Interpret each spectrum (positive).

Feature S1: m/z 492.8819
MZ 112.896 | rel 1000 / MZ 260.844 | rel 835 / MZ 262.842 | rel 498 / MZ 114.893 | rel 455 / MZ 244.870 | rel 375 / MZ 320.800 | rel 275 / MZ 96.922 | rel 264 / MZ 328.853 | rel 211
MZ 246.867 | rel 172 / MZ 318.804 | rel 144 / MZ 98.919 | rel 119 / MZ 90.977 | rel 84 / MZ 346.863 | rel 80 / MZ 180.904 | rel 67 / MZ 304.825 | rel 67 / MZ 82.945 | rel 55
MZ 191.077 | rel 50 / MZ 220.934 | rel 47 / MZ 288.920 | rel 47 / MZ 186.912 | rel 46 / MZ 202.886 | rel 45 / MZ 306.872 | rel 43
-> Likely inorganic or metal-containing ion. (p = 0.80). RT = 0.6 min

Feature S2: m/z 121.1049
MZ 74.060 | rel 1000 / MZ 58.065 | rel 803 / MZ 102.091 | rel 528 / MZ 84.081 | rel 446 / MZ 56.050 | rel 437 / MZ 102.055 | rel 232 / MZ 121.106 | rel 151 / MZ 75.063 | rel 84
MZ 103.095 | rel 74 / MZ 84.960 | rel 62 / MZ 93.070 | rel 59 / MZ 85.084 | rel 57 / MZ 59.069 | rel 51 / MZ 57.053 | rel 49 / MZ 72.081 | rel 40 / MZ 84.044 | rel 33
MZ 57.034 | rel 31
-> Likely formula C5H13NO2 ([M+H]+, ion C5H14NO2+). The selected precursor is its M+1 isotope peak. (p = 0.92). RT = 0.6 min

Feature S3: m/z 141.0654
MZ 123.055 | rel 1000 | id C6H7N2O+ / MZ 141.066 | rel 988 | id C6H9N2O2+ (precursor) / MZ 104.039 | rel 367 / MZ 95.060 | rel 216 | id C5H7N2+ / MZ 81.045 | rel 161 | id C4H5N2+ / MZ 98.984 | rel 149 / MZ 95.086 | rel 101 / MZ 95.034 | rel 87
MZ 97.065 | rel 50 / MZ 95.049 | rel 37 / MZ 81.070 | rel 37 / MZ 113.045 | rel 31 / MZ 71.049 | rel 31
-> Tentatively imidazole propionate, O=C(O)CCc1c[nH]cn1 (C6H8N2O2, [M+H]+). (p = 0.60). RT = 0.7 min.
Chance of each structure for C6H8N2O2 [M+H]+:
imidazole propionate, O=C(O)CCc1c[nH]cn1, p=60%
2-(1,2-dihydropyrazin-2-yl)acetic acid, O=C(O)CC1C=NC=CN1, p=10%
2-(1,2-dihydropyrimidin-2-yl)acetic acid, O=C(O)CC1N=CC=CN1, p=5%
not listed, p=25%

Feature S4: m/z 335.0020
MZ 291.013 | rel 1000 | id C13H7O8+ / MZ 245.008 | rel 625 / MZ 263.019 | rel 456 | id C12H7O7+ / MZ 288.998 | rel 247 / MZ 217.013 | rel 213 / MZ 235.024 | rel 104 | id C11H7O6+ / MZ 247.022 | rel 88 / MZ 189.018 | rel 82
MZ 335.002 | rel 80 | id C14H7O10+ (precursor) / MZ 273.002 | rel 79 / MZ 242.955 | rel 73 / MZ 164.984 | rel 52 / MZ 123.056 | rel 46
-> Best ion formula, uncertain: C14H7O10+. (p = 0.88). RT = 0.8 min.
Chance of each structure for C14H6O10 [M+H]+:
O=c1c(O)c(O)c2c(O)oc3c(=O)c(O)c(O)c4c(O)oc1c2c43, p=7%
O=C(O)C(O)=Cc1c(O)oc2c(O)c(=O)cc3c(=O)oc(=O)c1c23, p=3%
not listed, p=90%

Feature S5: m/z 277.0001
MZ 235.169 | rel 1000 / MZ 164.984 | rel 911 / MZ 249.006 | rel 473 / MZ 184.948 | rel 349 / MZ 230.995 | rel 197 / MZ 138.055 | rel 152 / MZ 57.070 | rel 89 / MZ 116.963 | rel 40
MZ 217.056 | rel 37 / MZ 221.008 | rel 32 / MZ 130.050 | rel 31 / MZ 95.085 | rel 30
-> Precursor loses CO to 249.006, CH2O2 to 230.995. Small ions: 57.070 C4H9+. RT = 0.8 min

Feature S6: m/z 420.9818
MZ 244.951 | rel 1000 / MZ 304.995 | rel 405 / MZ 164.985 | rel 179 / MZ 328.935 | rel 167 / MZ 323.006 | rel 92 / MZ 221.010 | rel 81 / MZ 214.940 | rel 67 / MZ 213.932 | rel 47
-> Likely inorganic or metal-containing ion. (p = 0.80). RT = 1.2 min

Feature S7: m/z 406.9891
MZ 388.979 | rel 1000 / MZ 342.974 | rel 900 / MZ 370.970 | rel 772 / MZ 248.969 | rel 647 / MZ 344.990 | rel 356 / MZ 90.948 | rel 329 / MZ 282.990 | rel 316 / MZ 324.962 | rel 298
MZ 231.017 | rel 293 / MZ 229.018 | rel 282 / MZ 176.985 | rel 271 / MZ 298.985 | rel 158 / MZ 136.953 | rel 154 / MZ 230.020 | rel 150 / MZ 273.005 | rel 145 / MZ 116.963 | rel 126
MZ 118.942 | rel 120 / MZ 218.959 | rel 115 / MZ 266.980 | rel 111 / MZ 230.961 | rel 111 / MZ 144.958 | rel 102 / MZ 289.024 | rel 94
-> Likely inorganic or metal-containing ion. (p = 0.80). RT = 1.3 min

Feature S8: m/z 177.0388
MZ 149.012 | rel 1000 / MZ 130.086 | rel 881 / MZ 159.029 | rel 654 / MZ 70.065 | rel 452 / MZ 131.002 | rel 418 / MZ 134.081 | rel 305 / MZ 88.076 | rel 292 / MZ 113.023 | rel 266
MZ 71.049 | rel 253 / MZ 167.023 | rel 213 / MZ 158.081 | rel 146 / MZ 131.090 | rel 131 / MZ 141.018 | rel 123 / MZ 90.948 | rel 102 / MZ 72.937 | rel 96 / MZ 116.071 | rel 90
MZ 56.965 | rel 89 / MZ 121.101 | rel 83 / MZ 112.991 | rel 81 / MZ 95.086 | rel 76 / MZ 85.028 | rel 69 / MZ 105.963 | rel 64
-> Precursor loses H2O to 159.029, 2 H2O to 141.018, CH2O2 + H2O to 113.023. Small ions: 159.029 C6H7O5+, 113.023 C5H5O3+, 85.028 C4H5O2+, 71.049 C4H7O+. RT = 1.3 min

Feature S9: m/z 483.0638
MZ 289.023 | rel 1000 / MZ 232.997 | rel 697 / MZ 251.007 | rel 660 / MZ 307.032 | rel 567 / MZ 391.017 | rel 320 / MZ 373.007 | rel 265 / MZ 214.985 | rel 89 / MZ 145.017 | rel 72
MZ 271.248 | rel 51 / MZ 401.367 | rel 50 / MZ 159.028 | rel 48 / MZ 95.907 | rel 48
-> Candidate ion formulas, none certain: C21H20N2NaO6S2+ (89% of fragment height). RT = 1.3 min

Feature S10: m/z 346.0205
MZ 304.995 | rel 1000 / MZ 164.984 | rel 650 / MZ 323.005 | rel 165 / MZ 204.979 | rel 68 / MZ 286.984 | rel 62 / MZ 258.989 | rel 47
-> Candidate ion formulas, none certain: C10H15NNaO7P2+ (77% of fragment height). Top candidate: [M+Na]+ of C10H15NO7P2. Assuming C10H15NNaO7P2+: peaks explained: 304.995 C8H12NaO7P2+, 286.984 C8H10NaO6P2+, 258.989 C7H10NaO5P2+, 204.979 C4H8NaO4P2+, 164.984 C2H8NaO3P2+. RT = 1.3 min

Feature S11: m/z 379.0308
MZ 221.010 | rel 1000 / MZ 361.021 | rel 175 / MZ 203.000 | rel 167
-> Precursor loses H2O to 361.021, C6H8O6 to 203.000. Candidate ion formulas, none certain: C16H12ClN2O7+ (95% of fragment height). RT = 1.3 min

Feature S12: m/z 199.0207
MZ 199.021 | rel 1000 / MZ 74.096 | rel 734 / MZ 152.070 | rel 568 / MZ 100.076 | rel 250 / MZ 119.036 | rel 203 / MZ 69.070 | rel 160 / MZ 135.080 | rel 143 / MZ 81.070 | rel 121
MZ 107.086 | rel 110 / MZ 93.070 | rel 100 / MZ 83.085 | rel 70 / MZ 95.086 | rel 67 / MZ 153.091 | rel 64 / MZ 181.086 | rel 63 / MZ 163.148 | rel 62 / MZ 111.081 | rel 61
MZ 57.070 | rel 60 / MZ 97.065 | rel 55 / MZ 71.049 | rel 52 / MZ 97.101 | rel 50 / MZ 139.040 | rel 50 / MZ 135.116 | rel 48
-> Likely formula C6H8O6 ([M+Na]+, ion C6H8NaO6+). Some main peaks are unassigned, so the spectrum may be mixed. RT = 1.3 min

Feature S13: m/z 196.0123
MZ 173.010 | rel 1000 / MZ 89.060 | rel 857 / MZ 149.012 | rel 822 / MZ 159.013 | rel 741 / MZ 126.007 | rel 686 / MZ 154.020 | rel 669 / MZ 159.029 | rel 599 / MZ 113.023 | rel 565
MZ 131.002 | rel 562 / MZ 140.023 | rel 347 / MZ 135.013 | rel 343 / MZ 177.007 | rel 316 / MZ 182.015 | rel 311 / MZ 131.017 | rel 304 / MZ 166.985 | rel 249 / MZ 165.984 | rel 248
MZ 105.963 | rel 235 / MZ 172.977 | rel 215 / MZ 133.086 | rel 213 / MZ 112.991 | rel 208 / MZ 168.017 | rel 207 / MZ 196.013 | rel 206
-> Precursor loses CO to 168.017. RT = 1.3 min

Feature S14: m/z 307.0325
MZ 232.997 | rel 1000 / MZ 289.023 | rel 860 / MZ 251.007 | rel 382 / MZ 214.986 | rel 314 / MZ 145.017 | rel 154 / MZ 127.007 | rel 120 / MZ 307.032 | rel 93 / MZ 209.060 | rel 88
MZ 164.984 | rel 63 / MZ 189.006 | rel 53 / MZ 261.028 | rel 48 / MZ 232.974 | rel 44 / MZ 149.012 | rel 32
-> Likely metal adduct ion. (p = 0.63). RT = 1.4 min

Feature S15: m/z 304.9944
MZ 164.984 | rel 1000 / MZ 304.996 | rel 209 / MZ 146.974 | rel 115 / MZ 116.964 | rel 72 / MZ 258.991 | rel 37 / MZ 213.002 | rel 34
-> Likely inorganic or metal-containing ion. (p = 0.80). RT = 1.4 min

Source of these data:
Species: Hylobates lar
Mass spectrometer: Q Exactive
Method: LC-MS/MS, Q Exactive, DDA
Extract: 50% methanol
Material: feces
Dataset: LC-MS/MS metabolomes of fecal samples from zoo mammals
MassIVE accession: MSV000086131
